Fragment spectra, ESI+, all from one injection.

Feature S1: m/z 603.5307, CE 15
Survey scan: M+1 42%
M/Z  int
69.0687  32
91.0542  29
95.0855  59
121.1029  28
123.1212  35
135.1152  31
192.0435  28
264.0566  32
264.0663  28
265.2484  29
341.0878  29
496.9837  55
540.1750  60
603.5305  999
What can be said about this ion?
Unknown. Eluted at 14.4 min.

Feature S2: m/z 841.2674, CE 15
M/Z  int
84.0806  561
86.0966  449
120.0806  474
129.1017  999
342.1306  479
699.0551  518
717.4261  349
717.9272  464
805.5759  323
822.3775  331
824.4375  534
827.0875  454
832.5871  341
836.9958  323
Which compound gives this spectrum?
Not annotated. The spectrum may be mixed. Eluted at 14.6 min.

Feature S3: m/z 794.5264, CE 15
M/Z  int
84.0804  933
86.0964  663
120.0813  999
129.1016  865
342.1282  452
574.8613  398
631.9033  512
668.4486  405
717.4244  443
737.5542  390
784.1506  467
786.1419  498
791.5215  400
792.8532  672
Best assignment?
Likely multiply charged ion. This ion alone may not settle the call. The spectrum may be mixed. Eluted at 14.6 min.

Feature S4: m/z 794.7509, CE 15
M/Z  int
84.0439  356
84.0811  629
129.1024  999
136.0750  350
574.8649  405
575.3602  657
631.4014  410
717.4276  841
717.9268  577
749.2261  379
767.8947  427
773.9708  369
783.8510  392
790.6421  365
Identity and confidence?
Not annotated. The spectrum may be mixed. Eluted at 14.6 min.

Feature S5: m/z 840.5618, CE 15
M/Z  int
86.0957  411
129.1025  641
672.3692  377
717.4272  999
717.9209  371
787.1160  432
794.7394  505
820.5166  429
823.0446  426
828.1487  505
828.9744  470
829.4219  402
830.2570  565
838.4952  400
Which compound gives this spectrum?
Unknown. The spectrum may be mixed. Eluted at 14.7 min.

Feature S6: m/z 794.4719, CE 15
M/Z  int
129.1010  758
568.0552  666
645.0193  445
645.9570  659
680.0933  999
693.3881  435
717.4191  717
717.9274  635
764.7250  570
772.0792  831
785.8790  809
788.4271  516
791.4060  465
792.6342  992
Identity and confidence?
Likely multiply charged ion. This ion alone may not settle the call. The spectrum may be mixed. Eluted at 14.7 min.

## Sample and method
Mass spectrometer: Waters SYNAPT G2-S
